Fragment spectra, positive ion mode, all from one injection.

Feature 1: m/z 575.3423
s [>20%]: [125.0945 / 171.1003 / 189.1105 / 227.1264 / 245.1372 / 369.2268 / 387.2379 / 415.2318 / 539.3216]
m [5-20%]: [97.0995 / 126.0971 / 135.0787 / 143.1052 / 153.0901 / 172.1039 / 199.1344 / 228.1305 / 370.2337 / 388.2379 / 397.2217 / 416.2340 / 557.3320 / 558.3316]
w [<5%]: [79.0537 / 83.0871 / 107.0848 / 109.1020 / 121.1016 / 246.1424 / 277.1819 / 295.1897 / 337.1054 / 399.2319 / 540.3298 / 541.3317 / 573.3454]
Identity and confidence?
Best ion formula, uncertain: C29H51O11+. It comes off at 5.7 min.
Peaks: m/z 415.2318 C21H35O8+ | m/z 399.2319 C21H35O7+ | m/z 397.2217 C21H33O7+ | m/z 369.2268 C20H33O6+ | m/z 245.1372 C12H21O5+ | m/z 227.1264 C12H19O4+ | m/z 189.1105 C9H17O4+ | m/z 171.1003 C9H15O3+ | m/z 153.0901 C9H13O2+ | m/z 143.1052 C8H15O2+ | m/z 135.0787 C9H11O+ | m/z 125.0945 C8H13O+ | m/z 97.0995 C7H13+ | m/z 79.0537 C6H7+

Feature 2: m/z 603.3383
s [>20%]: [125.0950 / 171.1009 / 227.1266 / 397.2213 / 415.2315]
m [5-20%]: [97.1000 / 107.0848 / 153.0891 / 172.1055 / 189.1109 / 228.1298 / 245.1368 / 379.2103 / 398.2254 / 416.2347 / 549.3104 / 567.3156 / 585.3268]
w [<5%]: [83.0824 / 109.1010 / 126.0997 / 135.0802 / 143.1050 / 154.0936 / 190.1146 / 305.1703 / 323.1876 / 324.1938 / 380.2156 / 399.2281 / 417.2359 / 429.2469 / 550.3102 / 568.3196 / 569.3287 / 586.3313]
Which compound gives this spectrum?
Best ion formula, uncertain: C30H51O12+. It comes off at 5.8 min.
Peaks: m/z 567.3156 C30H47O10+ (loss of 2 H2O) | m/z 415.2315 C21H35O8+ | m/z 397.2213 C21H33O7+ | m/z 379.2103 C21H31O6+ | m/z 245.1368 C12H21O5+ | m/z 227.1266 C12H19O4+ | m/z 189.1109 C9H17O4+ | m/z 171.1009 C9H15O3+ | m/z 153.0891 C9H13O2+ | m/z 143.1050 C8H15O2+ | m/z 125.0950 C8H13O+ | m/z 107.0848 C8H11+ | m/z 97.1000 C7H13+

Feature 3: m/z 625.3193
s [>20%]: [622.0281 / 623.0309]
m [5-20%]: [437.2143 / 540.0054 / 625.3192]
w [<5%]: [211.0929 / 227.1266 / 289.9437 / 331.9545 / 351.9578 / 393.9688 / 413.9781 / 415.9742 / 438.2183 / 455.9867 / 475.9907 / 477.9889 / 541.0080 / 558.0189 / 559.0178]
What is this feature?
Ion formula C30H50NaO12+; adduct and structure open. This ion alone may not settle the call. Some main peaks are unassigned, so the spectrum may be mixed. It comes off at 5.8 min.

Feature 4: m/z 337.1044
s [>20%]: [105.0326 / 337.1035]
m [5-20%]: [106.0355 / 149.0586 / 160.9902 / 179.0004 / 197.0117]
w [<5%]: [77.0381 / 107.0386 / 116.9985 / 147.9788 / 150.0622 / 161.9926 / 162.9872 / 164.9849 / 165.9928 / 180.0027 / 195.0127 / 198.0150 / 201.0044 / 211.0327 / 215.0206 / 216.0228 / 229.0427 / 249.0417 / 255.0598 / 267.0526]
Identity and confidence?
Likely Diethylene glycol dibenzoate, O=C(OCCOCCOC(=O)c1ccccc1)c1ccccc1 (C18H18O5, [M+Na]+). Class: Benzene and substituted derivatives. It comes off at 6.0 min.
Peaks: m/z 337.1035 precursor | m/z 149.0586 C9H9O2+ | m/z 105.0326 C7H5O+ benzoyl | m/z 77.0381 C6H5+ phenyl
Chance of each structure for C18H18O5 [M+Na]+: 86% Diethylene glycol dibenzoate, O=C(OCCOCCOC(=O)c1ccccc1)c1ccccc1 | 14% none of these

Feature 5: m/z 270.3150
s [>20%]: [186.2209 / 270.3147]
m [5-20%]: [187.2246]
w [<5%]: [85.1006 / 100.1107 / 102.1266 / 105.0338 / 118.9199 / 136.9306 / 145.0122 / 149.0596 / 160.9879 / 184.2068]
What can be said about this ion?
Ion formula C18H40N+; adduct and structure open. Class: Organonitrogen compounds. A better scan would help confirm this. It comes off at 6.2 min.
Peaks: m/z 270.3147 precursor | m/z 186.2209 C12H28N+ (loss of C6H12) | m/z 102.1266 C6H16N+

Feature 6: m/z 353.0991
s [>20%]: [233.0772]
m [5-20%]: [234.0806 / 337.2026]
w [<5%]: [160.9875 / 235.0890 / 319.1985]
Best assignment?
Ion C18H18NaO6+, likely [M+Na]+ of C18H18O6; structure open. It comes off at 6.2 min.
Peaks: m/z 233.0772 C11H14NaO4+
Chance of each structure for C18H18O6 [M+Na]+: 7% 4-(2-hydroxybenzoyl)oxybutyl 2-hydroxybenzoate, O=C(OCCCCOC(=O)c1ccccc1O)c1ccccc1O (in silico) | 5% 3-(2-hydroxybenzoyl)oxybutyl 2-hydroxybenzoate, CC(CCOC(=O)c1ccccc1O)OC(=O)c1ccccc1O | 88% none of these

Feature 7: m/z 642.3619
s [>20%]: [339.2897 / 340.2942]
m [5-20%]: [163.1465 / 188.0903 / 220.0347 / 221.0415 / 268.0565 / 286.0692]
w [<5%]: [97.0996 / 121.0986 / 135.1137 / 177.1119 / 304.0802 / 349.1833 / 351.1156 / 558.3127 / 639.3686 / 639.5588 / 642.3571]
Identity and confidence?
Low-mass fragments fit 163.1465 C12H19+. Formula candidates: C36H52NO9+ 0.13. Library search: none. It comes off at 6.4 min.

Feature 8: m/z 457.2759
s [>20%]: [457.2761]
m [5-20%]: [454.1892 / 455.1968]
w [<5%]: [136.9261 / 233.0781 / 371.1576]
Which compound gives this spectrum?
Best ion formula, uncertain: C22H42NaO8+. A better scan would help confirm this. It comes off at 6.7 min.

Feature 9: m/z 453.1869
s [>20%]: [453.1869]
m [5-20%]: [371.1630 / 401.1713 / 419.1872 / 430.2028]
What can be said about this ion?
Best ion formula, uncertain: C24H30NaO7+. A better scan would help confirm this. It comes off at 6.7 min.

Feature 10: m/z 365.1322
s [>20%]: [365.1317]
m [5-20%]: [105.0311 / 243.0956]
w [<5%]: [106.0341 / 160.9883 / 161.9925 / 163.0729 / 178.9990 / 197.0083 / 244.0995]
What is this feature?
[M+Na]+ of C20H22O5; best candidate, uncertain: Di(propylene glycol) dibenzoate, CC(COCC(C)OC(=O)c1ccccc1)OC(=O)c1ccccc1. It comes off at 6.8 min.
Peaks: m/z 365.1317 precursor | m/z 243.0956 C13H16NaO3+ | m/z 163.0729 C10H11O2+ | m/z 105.0311 C5H6NaO+
Chance of each structure for C20H22O5 [M+Na]+: 53% Di(propylene glycol) dibenzoate, CC(COCC(C)OC(=O)c1ccccc1)OC(=O)c1ccccc1 | 16% 2-(2-benzoyloxypropoxy)propyl benzoate, CC(COC(=O)c1ccccc1)OCC(C)OC(=O)c1ccccc1 | 7% 2-(1-benzoyloxypropan-2-yloxy)propyl benzoate, CC(COC(=O)c1ccccc1)OC(C)COC(=O)c1ccccc1 | 24% none of these

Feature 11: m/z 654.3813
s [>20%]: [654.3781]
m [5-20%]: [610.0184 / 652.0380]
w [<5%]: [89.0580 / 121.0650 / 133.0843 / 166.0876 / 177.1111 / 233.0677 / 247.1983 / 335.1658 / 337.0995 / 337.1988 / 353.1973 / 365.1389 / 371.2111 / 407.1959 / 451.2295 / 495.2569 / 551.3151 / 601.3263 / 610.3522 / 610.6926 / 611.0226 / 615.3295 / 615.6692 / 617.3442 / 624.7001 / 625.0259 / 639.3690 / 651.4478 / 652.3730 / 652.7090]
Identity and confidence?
Low-mass fragments fit 121.0650 C8H9O+, 89.0580 C4H9O2+. Commonly read as 89.0580 (polyethylene glycol unit), though other structures fit. No confident formula. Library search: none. It comes off at 6.9 min.

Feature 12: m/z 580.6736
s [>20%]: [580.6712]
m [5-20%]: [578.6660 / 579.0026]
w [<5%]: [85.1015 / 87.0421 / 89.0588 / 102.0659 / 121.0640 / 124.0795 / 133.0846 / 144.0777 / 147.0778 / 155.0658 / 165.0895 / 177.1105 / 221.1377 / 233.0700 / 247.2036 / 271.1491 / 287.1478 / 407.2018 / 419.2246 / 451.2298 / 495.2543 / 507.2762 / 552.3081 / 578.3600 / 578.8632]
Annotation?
Low-mass fragments fit 89.0588 C4H9O2+, 85.1015 C6H13+. Commonly read as 89.0588 (polyethylene glycol unit), though other structures fit. No confident formula. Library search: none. It comes off at 6.9 min.

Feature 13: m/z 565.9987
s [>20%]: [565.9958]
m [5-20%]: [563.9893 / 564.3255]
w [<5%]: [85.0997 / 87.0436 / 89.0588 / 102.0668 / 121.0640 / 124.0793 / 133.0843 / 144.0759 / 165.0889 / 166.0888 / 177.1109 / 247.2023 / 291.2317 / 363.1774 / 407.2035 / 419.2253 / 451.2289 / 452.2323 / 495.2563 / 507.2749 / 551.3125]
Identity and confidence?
Low-mass fragments fit 89.0588 C4H9O2+, 87.0436 C4H7O2+, 85.0997 C6H13+. Commonly read as 89.0588 (polyethylene glycol unit), though other structures fit. No confident formula. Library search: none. It comes off at 6.9 min.

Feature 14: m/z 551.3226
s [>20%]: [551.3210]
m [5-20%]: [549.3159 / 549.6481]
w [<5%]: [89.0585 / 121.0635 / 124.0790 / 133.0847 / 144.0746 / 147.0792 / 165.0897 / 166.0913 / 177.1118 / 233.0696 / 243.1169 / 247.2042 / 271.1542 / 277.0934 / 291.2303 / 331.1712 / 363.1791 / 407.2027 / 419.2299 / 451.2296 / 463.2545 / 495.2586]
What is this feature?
Losses from the precursor: C4H8 to 495.2586. Low-mass fragments fit 144.0746 C5H10N3O2+, 89.0585 C4H9O2+. Commonly read as 89.0585 (polyethylene glycol unit), though other structures fit. No confident formula. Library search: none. It comes off at 6.9 min.

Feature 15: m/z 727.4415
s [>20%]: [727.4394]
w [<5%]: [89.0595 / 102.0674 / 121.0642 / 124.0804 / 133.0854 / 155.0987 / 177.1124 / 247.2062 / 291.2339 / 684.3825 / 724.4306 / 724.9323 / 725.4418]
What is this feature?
Low-mass fragments fit 133.0854 C6H13O3+, 89.0595 C4H9O2+. Commonly read as 133.0854 (polyethylene glycol unit), 89.0595 (polyethylene glycol unit), though other structures fit. No confident formula. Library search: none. It comes off at 6.9 min.

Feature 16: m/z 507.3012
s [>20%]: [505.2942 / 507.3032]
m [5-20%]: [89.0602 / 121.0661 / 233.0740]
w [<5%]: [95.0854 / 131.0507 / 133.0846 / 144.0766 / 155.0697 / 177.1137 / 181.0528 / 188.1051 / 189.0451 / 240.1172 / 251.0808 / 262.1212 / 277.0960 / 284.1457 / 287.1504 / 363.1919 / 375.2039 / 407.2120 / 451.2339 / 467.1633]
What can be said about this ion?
Low-mass fragments fit 155.0697 C8H11O3+, 95.0854 C7H11+, 89.0602 C4H9O2+. No confident formula. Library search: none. It comes off at 7.0 min.

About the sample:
Organism: Homo sapiens
MS platform: maXis
Sample: material: vaginal swab; clinical group: pregnant; method: C18 RP-UHPLC, positive, Bruker maXis Impact; treatment: before probiotic supplement
Data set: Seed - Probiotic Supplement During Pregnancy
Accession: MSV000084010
